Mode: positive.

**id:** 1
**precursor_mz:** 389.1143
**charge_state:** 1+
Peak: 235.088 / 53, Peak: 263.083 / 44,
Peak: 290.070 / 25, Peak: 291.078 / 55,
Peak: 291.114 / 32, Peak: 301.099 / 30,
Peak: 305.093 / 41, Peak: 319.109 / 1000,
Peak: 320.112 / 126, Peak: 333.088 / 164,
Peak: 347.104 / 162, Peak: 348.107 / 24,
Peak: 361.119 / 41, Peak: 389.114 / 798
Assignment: Likely metal adduct ion. Confidence 0.74. It comes off at 434 s.

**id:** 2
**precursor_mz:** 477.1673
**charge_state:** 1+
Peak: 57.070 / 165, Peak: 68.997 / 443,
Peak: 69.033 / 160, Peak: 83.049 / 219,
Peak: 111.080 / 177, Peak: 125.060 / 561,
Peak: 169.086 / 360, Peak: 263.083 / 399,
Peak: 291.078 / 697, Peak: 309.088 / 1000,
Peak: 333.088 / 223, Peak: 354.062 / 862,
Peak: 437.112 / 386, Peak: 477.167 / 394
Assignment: By mass alone: 125.060 C7H9O2+, 111.080 C7H11O+, 83.049 C5H7O+, 69.033 C4H5O+, 57.070 C4H9+. Ranked ion formulas (unconfirmed): C23H29N2O7S+ (score 0.26, explains 91%). It comes off at 436 s.

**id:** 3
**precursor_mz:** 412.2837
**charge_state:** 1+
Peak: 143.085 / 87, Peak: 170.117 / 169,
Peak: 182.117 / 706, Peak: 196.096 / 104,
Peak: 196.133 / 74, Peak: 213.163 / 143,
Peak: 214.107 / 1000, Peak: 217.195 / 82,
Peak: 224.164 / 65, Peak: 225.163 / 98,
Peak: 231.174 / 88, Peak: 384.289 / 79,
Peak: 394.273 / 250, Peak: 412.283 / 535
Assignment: Ion formula C26H38NO3+; adduct and structure open. Class: Prenol lipids. Confidence 0.99. It comes off at 437 s.
Peaks:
143.085: C11H11+
170.117: C9H16NO2+
182.117: C10H16NO2+
196.096: C10H14NO3+
196.133: C11H18NO2+
213.163: C16H21+
217.195: C16H25+
224.164: C13H22NO2+
225.163: C17H21+
231.174: C16H23O+
384.289: C25H38NO2+ loss of CO
394.273: C26H36NO2+ loss of H2O
412.283: precursor

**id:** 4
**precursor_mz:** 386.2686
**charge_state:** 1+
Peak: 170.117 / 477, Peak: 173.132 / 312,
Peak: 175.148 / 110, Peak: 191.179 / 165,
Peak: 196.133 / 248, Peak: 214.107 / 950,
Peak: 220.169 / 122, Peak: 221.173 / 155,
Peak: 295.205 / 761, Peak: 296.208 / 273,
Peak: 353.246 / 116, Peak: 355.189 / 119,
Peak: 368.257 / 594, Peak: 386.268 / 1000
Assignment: Likely formula C24H35NO3 ([M+H]+, ion C24H36NO3+). Confidence 0.87. It comes off at 443 s.
Peaks:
170.117: C9H16NO2+
173.132: C13H17+
175.148: C13H19+
191.179: C14H23+
196.133: C11H18NO2+
220.169: C14H22NO+
295.205: C21H27O+ loss of C3H9NO2
368.257: C24H34NO2+ loss of H2O
386.268: precursor

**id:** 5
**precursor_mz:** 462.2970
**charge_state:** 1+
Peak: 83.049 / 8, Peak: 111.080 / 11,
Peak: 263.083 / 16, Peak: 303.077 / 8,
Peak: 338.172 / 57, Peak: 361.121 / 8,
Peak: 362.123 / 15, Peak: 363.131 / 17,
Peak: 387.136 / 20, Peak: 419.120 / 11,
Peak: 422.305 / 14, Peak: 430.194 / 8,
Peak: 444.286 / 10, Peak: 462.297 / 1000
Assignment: Ion formula C28H41NNaO3+; adduct and structure open. Another ion of the same compound would help confirm this. It comes off at 443 s.

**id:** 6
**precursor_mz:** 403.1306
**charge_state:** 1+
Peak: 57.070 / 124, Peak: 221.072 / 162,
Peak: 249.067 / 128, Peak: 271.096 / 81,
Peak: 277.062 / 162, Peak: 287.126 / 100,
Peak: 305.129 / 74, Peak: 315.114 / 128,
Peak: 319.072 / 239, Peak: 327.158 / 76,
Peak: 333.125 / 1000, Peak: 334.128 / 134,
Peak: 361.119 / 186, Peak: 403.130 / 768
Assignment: Mass differences fit C2H2O to 361.119. By mass alone: 57.070 C4H9+. It comes off at 443 s.

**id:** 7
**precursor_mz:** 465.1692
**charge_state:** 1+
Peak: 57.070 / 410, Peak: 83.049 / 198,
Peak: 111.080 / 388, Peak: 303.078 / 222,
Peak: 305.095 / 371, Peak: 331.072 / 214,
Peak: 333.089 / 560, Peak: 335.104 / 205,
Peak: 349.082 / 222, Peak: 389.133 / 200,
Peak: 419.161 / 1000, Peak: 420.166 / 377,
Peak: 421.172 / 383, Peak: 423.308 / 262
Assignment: By mass alone: 111.080 C7H11O+, 83.049 C5H7O+, 57.070 C4H9+. It comes off at 443 s.

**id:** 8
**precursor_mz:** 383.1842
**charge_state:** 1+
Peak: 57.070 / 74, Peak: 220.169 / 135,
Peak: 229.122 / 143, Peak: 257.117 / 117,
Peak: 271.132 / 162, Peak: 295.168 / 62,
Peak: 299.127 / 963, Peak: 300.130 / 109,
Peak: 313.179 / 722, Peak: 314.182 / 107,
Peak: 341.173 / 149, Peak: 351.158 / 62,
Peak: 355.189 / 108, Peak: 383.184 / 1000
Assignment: Likely formula C23H26O5 ([M+H]+, ion C23H27O5+). Confidence 0.88. It comes off at 446 s.
Peaks:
57.070: C4H9+
229.122: C15H17O2+
257.117: C16H17O3+
271.132: C17H19O3+
295.168: C20H23O2+ loss of C3H4O3
299.127: C18H19O4+ loss of C5H8O
313.179: C20H25O3+ loss of C3H2O2
341.173: C21H25O4+ loss of C2H2O
351.158: C22H23O4+ loss of CH4O
355.189: C22H27O4+ loss of CO
383.184: precursor

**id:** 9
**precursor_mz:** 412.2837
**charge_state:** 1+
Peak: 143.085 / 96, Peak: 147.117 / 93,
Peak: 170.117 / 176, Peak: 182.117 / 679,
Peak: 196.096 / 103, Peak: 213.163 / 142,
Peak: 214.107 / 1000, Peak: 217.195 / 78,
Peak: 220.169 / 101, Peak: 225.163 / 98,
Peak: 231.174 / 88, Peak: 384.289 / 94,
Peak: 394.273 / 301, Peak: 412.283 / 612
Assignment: Ion formula C26H38NO3+; adduct and structure open. Class: Prenol lipids. Confidence 0.99. It comes off at 447 s.
Peaks:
143.085: C11H11+
147.117: C11H15+
170.117: C9H16NO2+
182.117: C10H16NO2+
196.096: C10H14NO3+
213.163: C16H21+
217.195: C16H25+
220.169: C14H22NO+
225.163: C17H21+
231.174: C16H23O+
384.289: C25H38NO2+ loss of CO
394.273: C26H36NO2+ loss of H2O
412.283: precursor

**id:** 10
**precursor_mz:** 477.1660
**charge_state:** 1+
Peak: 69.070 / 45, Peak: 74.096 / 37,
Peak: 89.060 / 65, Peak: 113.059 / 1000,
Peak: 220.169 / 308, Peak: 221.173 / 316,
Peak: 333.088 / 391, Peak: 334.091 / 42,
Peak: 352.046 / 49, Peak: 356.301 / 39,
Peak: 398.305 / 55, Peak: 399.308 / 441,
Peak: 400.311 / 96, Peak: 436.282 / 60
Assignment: By mass alone: 113.059 C6H9O2+, 89.060 C4H9O2+. It comes off at 448 s.

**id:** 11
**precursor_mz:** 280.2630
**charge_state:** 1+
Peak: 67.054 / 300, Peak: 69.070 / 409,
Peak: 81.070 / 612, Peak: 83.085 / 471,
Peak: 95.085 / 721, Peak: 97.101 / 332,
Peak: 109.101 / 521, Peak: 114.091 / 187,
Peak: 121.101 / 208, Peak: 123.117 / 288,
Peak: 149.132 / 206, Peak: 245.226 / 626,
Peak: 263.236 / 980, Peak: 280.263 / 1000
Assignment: Tentatively the lipid FA 18:2 amide (C18H33NO, [M+H]+). Confidence 0.66. It comes off at 448 s.
Peaks:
67.054: C5H7+
69.070: C5H9+
81.070: C6H9+
83.085: C6H11+
95.085: C7H11+
97.101: C7H13+
109.101: C8H13+
114.091: C6H12NO+
121.101: C9H13+
123.117: C9H15+
149.132: C11H17+
245.226: C18H29+ loss of H2O + NH3
263.236: C18H31O+ loss of NH3
280.263: precursor

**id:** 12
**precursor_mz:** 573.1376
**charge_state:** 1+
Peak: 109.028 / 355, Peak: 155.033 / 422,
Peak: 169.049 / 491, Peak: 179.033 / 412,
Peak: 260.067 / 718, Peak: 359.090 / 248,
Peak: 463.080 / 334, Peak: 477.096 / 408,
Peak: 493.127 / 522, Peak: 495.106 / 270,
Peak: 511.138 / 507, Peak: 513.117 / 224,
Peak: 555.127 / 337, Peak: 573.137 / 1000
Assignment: [M+H]+ of C31H24O11; probably Xanthoquinodin A1, COC(=O)C12Oc3cc4c(c(O)c3C(O)=C1C(=O)CCC2O)C1C=CC2(C4)C(=O)c3cc(C)cc(O)c3C(O)=C2C1=O or a near isomer. Confidence 0.83. It comes off at 448 s.
Chance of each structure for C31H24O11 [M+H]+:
Xanthoquinodin A1, COC(=O)C12Oc3cc4c(c(O)c3C(O)=C1C(=O)CCC2O)C1C=CC2(C4)C(=O)c3cc(C)cc(O)c3C(O)=C2C1=O 0.32
Xanthoquinodin B9, COC(=O)C12Oc3c(c(O)cc4c3C3C=CC5(C4)C(=O)c4cc(C)cc(O)c4C(O)=C5C3=O)C(O)=C1C(=O)CCC2O 0.05
none of these 0.63
Peaks:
109.028: C6H5O2+
155.033: C7H7O4+
169.049: C8H9O4+
179.033: C9H7O4+
260.067: C14H12O5+•
359.090: C22H15O5+
463.080: C28H15O7+
477.096: C29H17O7+ loss of C2H8O4
493.127: C30H21O7+ loss of CH4O4
495.106: C29H19O8+ loss of C2H6O3
511.138: C30H23O8+ loss of CH2O3
513.117: C29H21O9+ loss of C2H4O2
555.127: C31H23O10+ loss of H2O
573.137: precursor

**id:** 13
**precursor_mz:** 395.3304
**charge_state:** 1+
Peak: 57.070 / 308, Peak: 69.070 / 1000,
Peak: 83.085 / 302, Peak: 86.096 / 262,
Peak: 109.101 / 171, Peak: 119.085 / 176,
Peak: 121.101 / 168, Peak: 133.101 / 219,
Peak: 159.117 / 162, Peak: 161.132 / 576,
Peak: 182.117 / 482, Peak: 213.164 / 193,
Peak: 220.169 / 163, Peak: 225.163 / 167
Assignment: By mass alone: 161.132 C12H17+, 159.117 C12H15+, 133.101 C10H13+, 121.101 C9H13+, 119.085 C9H11+, 109.101 C8H13+, 86.096 C5H12N+, 83.085 C6H11+, 69.070 C5H9+, 57.070 C4H9+. It comes off at 451 s.

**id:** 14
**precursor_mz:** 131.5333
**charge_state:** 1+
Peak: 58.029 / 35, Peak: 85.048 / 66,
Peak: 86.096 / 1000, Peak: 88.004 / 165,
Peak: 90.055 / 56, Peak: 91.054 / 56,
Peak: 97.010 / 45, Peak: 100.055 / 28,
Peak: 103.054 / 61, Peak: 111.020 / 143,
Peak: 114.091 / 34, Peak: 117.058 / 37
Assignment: No confident match or formula. It comes off at 451 s.

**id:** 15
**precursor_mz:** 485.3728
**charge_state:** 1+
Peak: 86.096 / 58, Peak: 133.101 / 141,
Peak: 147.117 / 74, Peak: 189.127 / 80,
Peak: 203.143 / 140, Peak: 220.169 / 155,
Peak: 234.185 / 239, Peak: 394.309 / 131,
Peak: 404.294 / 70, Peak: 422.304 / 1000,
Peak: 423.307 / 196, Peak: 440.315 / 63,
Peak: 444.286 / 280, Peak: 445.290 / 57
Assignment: Mass differences fit C3H9NO2 to 394.309. By mass alone: 147.117 C11H15+, 133.101 C10H13+, 86.096 C5H12N+. Ranked ion formulas (unconfirmed): C30H49N2O3+ (score 0.28, explains 76%). It comes off at 454 s.

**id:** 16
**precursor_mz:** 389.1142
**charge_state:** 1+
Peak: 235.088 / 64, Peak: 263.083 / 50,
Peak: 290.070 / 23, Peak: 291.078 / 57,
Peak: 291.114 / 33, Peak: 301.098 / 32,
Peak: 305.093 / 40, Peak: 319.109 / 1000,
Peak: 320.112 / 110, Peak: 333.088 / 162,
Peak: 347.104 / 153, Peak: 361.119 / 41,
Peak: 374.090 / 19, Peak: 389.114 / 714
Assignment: Likely metal adduct ion. Confidence 0.74. It comes off at 456 s.

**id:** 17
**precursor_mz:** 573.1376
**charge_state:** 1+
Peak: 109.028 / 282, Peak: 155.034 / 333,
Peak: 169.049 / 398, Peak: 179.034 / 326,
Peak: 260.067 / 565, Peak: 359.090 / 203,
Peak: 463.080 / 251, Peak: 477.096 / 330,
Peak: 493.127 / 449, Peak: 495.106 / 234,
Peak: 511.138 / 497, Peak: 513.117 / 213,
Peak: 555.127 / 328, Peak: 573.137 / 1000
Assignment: [M+H]+ of C31H24O11; probably Xanthoquinodin A1, COC(=O)C12Oc3cc4c(c(O)c3C(O)=C1C(=O)CCC2O)C1C=CC2(C4)C(=O)c3cc(C)cc(O)c3C(O)=C2C1=O or a near isomer. Confidence 0.83. It comes off at 459 s.
Chance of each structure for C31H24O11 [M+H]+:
Xanthoquinodin A1, COC(=O)C12Oc3cc4c(c(O)c3C(O)=C1C(=O)CCC2O)C1C=CC2(C4)C(=O)c3cc(C)cc(O)c3C(O)=C2C1=O 0.32
Xanthoquinodin B9, COC(=O)C12Oc3c(c(O)cc4c3C3C=CC5(C4)C(=O)c4cc(C)cc(O)c4C(O)=C5C3=O)C(O)=C1C(=O)CCC2O 0.05
none of these 0.63
Peaks:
109.028: C6H5O2+
155.034: C7H7O4+
169.049: C8H9O4+
179.034: C9H7O4+
260.067: C14H12O5+•
359.090: C22H15O5+
463.080: C28H15O7+
477.096: C29H17O7+ loss of C2H8O4
493.127: C30H21O7+ loss of CH4O4
495.106: C29H19O8+ loss of C2H6O3
511.138: C30H23O8+ loss of CH2O3
513.117: C29H21O9+ loss of C2H4O2
555.127: C31H23O10+ loss of H2O
573.137: precursor

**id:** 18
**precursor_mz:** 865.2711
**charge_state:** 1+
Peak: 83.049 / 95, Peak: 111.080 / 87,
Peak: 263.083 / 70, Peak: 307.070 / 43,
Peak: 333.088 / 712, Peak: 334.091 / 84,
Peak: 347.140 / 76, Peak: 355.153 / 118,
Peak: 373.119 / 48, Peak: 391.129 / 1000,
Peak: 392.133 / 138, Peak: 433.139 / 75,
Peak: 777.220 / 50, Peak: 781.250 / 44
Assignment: By mass alone: 111.080 C7H11O+, 83.049 C5H7O+. It comes off at 459 s.

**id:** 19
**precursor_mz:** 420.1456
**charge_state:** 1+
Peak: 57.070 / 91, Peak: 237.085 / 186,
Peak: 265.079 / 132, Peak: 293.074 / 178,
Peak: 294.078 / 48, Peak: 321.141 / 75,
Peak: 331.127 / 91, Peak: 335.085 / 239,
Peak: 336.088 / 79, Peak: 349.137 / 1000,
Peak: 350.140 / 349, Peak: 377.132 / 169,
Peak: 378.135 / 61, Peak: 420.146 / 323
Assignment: By mass alone: 57.070 C4H9+. It comes off at 459 s.

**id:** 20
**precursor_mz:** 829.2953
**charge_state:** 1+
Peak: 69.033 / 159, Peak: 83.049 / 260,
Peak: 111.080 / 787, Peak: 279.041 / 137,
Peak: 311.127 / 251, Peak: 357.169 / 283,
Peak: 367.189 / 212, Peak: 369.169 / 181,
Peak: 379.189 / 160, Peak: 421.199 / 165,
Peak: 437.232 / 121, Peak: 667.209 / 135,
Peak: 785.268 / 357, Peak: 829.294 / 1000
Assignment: By mass alone: 111.080 C7H11O+, 83.049 C5H7O+, 69.033 C4H5O+. It comes off at 460 s.

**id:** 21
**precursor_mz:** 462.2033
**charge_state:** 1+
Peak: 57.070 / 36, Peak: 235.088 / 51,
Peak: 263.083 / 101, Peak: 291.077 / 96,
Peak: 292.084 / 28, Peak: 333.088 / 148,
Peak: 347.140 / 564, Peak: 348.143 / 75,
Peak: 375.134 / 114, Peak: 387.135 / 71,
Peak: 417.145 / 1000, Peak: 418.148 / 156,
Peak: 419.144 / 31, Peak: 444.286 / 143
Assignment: Mass differences fit C2H7N to 417.145. Ranked ion formulas (unconfirmed): C24H33NO6P+ (score 0.12, explains 77%). It comes off at 460 s.

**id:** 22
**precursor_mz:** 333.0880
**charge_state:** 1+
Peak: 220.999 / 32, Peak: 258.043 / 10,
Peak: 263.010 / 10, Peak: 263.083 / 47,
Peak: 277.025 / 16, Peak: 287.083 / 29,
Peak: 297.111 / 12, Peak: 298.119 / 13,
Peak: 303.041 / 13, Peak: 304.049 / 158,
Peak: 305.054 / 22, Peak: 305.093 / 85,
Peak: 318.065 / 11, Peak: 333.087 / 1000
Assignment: Likely metal adduct ion. Confidence 0.68. It comes off at 461 s.

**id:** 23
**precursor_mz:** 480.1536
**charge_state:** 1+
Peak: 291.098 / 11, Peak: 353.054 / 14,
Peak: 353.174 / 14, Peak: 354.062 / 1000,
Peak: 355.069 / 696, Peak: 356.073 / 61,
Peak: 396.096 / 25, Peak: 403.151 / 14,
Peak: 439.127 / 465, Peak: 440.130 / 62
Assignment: Best ion formula, uncertain: C25H28ClNNaO5+. Another ion of the same compound would help confirm this. Confidence 0.81. It comes off at 463 s.
Peaks:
354.062: C18H16ClNaO4+•
355.069: C18H17ClNaO4+
439.127: C23H25ClNaO5+ loss of C2H3N

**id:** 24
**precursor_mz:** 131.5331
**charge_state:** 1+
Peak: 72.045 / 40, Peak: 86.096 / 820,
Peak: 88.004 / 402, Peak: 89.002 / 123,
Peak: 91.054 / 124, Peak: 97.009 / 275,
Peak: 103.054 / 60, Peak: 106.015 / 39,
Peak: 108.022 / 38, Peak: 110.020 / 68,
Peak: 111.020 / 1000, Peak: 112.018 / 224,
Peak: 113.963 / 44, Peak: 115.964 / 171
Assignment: Not annotated. It comes off at 468 s.

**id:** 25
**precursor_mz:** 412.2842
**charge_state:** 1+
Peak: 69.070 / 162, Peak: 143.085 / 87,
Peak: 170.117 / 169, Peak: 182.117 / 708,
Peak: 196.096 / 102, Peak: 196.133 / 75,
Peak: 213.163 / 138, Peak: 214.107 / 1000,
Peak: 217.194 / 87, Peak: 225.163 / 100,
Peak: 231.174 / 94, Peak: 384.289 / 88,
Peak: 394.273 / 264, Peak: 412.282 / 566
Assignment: Ion formula C26H38NO3+; adduct and structure open. Class: Prenol lipids. Confidence 0.99. It comes off at 469 s.
Peaks:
69.070: C5H9+
143.085: C11H11+
170.117: C9H16NO2+
182.117: C10H16NO2+
196.096: C10H14NO3+
196.133: C11H18NO2+
213.163: C16H21+
217.194: C16H25+
225.163: C17H21+
231.174: C16H23O+
384.289: C25H38NO2+ loss of CO
394.273: C26H36NO2+ loss of H2O
412.282: precursor

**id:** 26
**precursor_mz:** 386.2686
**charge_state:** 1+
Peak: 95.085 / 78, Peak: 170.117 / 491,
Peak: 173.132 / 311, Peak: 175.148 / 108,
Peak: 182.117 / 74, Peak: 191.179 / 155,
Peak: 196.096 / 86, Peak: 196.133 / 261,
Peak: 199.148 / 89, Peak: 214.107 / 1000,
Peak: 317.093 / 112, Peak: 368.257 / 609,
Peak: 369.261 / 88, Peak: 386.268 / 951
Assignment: Likely formula C24H35NO3 ([M+H]+, ion C24H36NO3+). Confidence 0.91. It comes off at 469 s.
Peaks:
95.085: C7H11+
170.117: C9H16NO2+
173.132: C13H17+
175.148: C13H19+
182.117: C10H16NO2+
191.179: C14H23+
196.096: C10H14NO3+
196.133: C11H18NO2+
199.148: C15H19+
368.257: C24H34NO2+ loss of H2O
386.268: precursor

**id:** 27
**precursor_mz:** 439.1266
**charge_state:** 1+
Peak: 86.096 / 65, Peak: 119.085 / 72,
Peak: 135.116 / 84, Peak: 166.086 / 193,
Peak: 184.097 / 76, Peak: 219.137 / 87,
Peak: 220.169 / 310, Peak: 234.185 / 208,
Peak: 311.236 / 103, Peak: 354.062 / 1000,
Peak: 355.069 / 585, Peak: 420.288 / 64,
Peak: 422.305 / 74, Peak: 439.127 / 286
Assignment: Best ion formula, uncertain: C23H25ClNaO5+. A better scan would help confirm this. Confidence 0.81. It comes off at 471 s.
Peaks:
119.085: C9H11+
135.116: C10H15+
219.137: C14H19O2+
354.062: C18H16ClNaO4+•
355.069: C18H17ClNaO4+ loss of C5H8O
439.127: precursor

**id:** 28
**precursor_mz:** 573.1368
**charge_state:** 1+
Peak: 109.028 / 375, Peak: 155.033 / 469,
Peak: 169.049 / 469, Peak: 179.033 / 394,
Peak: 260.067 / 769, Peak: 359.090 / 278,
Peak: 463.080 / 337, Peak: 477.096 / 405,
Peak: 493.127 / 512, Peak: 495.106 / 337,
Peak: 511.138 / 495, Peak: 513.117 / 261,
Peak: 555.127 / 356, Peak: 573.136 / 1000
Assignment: [M+H]+ of C31H24O11; probably Xanthoquinodin A1, COC(=O)C12Oc3cc4c(c(O)c3C(O)=C1C(=O)CCC2O)C1C=CC2(C4)C(=O)c3cc(C)cc(O)c3C(O)=C2C1=O or a near isomer. Confidence 0.83. It comes off at 472 s.
Chance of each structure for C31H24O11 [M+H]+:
Xanthoquinodin A1, COC(=O)C12Oc3cc4c(c(O)c3C(O)=C1C(=O)CCC2O)C1C=CC2(C4)C(=O)c3cc(C)cc(O)c3C(O)=C2C1=O 0.32
Xanthoquinodin B9, COC(=O)C12Oc3c(c(O)cc4c3C3C=CC5(C4)C(=O)c4cc(C)cc(O)c4C(O)=C5C3=O)C(O)=C1C(=O)CCC2O 0.05
none of these 0.63
Peaks:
109.028: C6H5O2+
155.033: C7H7O4+
169.049: C8H9O4+
179.033: C9H7O4+
260.067: C14H12O5+•
359.090: C22H15O5+
463.080: C28H15O7+
477.096: C29H17O7+ loss of C2H8O4
493.127: C30H21O7+ loss of CH4O4
495.106: C29H19O8+ loss of C2H6O3
511.138: C30H23O8+ loss of CH2O3
513.117: C29H21O9+ loss of C2H4O2
555.127: C31H23O10+ loss of H2O
573.136: precursor

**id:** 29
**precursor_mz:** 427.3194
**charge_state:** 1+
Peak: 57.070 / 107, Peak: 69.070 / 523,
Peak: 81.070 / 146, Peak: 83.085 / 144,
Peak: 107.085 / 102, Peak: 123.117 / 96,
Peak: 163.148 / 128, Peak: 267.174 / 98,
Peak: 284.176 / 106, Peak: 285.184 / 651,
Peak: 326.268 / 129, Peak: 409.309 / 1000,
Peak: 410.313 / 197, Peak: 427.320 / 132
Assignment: Ion formula C28H43O3+; adduct and structure open. A better scan would help confirm this. Confidence 0.97. It comes off at 473 s.
Peaks:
57.070: C4H9+
69.070: C5H9+
81.070: C6H9+
83.085: C6H11+
107.085: C8H11+
123.117: C9H15+
163.148: C12H19+
267.174: C19H23O+
284.176: C19H24O2+•
285.184: C19H25O2+
409.309: C28H41O2+ loss of H2O
427.320: precursor

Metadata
Source: Alternaria
Instrument: Q Exactive
Sample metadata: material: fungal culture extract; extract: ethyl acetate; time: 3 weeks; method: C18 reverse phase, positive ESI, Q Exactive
Project: Chemical and Genetic Fungal Diversity
Keywords: LCMS, ALTERNARIA
MassIVE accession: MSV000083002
